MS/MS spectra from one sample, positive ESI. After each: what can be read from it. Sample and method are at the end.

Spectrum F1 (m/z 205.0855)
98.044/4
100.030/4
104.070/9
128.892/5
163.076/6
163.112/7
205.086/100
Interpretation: Best ion formula, uncertain: C12H13O3+. This scan alone may not settle the call. Observed at 7.9 min.

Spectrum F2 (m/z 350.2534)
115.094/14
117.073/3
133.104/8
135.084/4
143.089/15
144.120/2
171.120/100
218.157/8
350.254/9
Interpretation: Candidate ion formulas, none certain: C18H40NOS2+ 0.12. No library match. Observed at 7.9 min.

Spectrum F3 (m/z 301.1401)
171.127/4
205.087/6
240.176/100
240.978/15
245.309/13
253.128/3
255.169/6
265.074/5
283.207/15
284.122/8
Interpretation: Composition C16H22NaO4+; not identified further. This ion alone may not settle the call. Observed at 8.0 min.

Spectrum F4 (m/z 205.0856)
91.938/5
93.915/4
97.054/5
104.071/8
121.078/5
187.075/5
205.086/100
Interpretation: Best ion formula, uncertain: C12H13O3+. This scan alone may not settle the call. Observed at 8.0 min.

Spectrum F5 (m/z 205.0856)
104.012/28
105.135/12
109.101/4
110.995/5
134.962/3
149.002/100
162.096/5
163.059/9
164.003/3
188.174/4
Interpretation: Best ion formula, uncertain: C12H13O3+. This scan alone may not settle the call. Much of the strong signal is not assigned to this ion. Observed at 8.0 min.

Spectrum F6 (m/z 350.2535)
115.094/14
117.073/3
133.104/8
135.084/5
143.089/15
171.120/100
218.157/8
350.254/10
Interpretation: Candidate ion formulas, none certain: C18H40NOS2+ 0.14. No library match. Observed at 8.1 min.

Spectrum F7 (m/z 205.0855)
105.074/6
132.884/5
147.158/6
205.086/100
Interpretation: Best ion formula, uncertain: C12H13O3+. This scan alone may not settle the call. Observed at 8.2 min.

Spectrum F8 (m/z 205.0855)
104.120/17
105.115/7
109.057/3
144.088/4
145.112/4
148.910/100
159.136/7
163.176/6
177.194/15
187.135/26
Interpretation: Best ion formula, uncertain: C12H13O3+. This scan alone may not settle the call. Much of the strong signal is not assigned to this ion. Observed at 8.2 min.

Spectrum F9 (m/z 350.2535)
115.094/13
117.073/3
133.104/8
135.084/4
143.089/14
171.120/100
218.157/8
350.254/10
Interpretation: Candidate ion formulas, none certain: C18H40NOS2+ 0.14. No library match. Observed at 8.2 min.

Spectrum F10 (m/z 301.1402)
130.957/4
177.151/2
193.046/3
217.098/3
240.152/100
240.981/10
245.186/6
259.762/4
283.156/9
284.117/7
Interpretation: Composition C16H22NaO4+; not identified further. This ion alone may not settle the call. Observed at 8.3 min.

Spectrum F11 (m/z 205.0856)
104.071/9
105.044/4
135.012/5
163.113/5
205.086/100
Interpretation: Best ion formula, uncertain: C12H13O3+. This scan alone may not settle the call. Observed at 8.3 min.

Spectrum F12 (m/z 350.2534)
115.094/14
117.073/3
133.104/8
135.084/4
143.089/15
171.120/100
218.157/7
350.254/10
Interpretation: Candidate ion formulas, none certain: C18H40NOS2+ 0.12. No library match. Observed at 8.4 min.

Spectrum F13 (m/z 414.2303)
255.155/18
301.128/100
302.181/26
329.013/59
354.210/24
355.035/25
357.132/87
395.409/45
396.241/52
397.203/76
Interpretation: Neutral losses: NH3 to 397.203, C2H4O2 to 354.210. No confident formula. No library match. Observed at 8.4 min.

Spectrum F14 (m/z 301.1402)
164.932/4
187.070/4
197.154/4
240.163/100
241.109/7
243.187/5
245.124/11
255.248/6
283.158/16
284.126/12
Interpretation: Composition C16H22NaO4+; not identified further. This ion alone may not settle the call. Observed at 8.5 min.

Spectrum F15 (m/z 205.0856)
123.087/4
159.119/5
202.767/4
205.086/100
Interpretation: Best ion formula, uncertain: C12H13O3+. This scan alone may not settle the call. Observed at 8.5 min.

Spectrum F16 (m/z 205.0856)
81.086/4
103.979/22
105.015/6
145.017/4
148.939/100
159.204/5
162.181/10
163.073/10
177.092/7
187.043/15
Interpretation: Best ion formula, uncertain: C12H13O3+. This scan alone may not settle the call. Much of the strong signal is not assigned to this ion. Observed at 8.5 min.

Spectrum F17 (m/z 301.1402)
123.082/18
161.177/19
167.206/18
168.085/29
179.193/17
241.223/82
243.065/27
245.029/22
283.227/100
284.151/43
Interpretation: Composition C16H22NaO4+; not identified further. This ion alone may not settle the call. Observed at 8.6 min.

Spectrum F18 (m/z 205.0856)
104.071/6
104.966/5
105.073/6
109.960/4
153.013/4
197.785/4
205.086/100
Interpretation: Best ion formula, uncertain: C12H13O3+. This scan alone may not settle the call. Observed at 8.6 min.

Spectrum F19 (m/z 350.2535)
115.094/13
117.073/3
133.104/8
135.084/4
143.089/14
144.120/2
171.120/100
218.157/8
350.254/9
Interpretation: Candidate ion formulas, none certain: C18H40NOS2+ 0.13. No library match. Observed at 8.7 min.

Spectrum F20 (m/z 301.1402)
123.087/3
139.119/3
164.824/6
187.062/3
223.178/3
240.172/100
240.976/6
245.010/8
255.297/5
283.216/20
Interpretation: Composition C16H22NaO4+; not identified further. This ion alone may not settle the call. Observed at 8.8 min.

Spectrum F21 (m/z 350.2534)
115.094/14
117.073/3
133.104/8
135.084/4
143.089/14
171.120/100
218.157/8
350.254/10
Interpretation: Candidate ion formulas, none certain: C18H40NOS2+ 0.12. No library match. Observed at 8.9 min.

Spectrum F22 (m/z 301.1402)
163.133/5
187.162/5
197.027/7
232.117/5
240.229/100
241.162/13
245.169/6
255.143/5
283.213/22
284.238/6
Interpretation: Best ion formula, uncertain: C16H22NaO4+. This scan alone may not settle the call. Observed at 8.9 min.

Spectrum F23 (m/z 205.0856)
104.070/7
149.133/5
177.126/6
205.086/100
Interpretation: Composition C12H13O3+; not identified further. This scan alone may not settle the call. Observed at 8.9 min.

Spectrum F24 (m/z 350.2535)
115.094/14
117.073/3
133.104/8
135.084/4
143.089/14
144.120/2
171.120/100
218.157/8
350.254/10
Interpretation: Candidate ion formulas, none certain: C18H40NOS2+ 0.14. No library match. Observed at 9.0 min.

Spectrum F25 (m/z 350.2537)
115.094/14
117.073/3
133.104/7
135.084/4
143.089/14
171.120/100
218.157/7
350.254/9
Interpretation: Candidate ion formulas, none certain: C18H40NOS2+ 0.14. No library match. Observed at 9.2 min.

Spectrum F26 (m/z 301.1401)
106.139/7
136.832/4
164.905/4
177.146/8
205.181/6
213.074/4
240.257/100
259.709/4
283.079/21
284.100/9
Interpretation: Best ion formula, uncertain: C16H22NaO4+. This scan alone may not settle the call. Observed at 9.3 min.

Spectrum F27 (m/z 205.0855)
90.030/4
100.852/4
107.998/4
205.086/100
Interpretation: Best ion formula, uncertain: C12H13O3+. This scan alone may not settle the call. Observed at 9.3 min.

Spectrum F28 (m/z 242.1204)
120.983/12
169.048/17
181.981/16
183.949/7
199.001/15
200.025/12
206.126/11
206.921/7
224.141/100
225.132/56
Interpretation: Best ion formula, uncertain: C12H20NO2S+. This scan alone may not settle the call. Much of the strong signal is not assigned to this ion. Observed at 9.3 min.

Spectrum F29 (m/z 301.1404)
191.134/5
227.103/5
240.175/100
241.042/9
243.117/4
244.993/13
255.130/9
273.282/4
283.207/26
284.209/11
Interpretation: Best ion formula, uncertain: C16H22NaO4+. This scan alone may not settle the call. Observed at 9.4 min.

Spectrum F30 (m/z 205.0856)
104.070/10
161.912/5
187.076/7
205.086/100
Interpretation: Best ion formula, uncertain: C12H13O3+. Observed at 9.4 min.

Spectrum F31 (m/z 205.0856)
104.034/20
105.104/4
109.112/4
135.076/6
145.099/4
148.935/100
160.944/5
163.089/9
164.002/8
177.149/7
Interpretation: Best ion formula, uncertain: C12H13O3+. This scan alone may not settle the call. Much of the strong signal is not assigned to this ion. Observed at 9.4 min.

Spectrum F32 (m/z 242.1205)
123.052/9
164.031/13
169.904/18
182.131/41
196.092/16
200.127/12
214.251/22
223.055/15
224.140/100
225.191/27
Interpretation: Best ion formula, uncertain: C12H20NO2S+. This scan alone may not settle the call. Much of the strong signal is not assigned to this ion. Observed at 9.4 min.

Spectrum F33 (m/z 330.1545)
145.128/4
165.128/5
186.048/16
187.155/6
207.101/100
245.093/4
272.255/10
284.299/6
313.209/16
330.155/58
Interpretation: By mass alone: 165.128 C11H17O+. Candidate ion formulas, none certain: C15H24NO7+ 0.18. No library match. Observed at 9.5 min.

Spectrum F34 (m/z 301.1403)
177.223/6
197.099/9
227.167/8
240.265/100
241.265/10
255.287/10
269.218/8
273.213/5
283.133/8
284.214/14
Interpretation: Best ion formula, uncertain: C16H22NaO4+. This scan alone may not settle the call. Observed at 9.6 min.

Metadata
Mass spectrometer: LTQ Velos ETD
Run type: blank
Method: LC-MS/MS lipidomics, positive mode
Title: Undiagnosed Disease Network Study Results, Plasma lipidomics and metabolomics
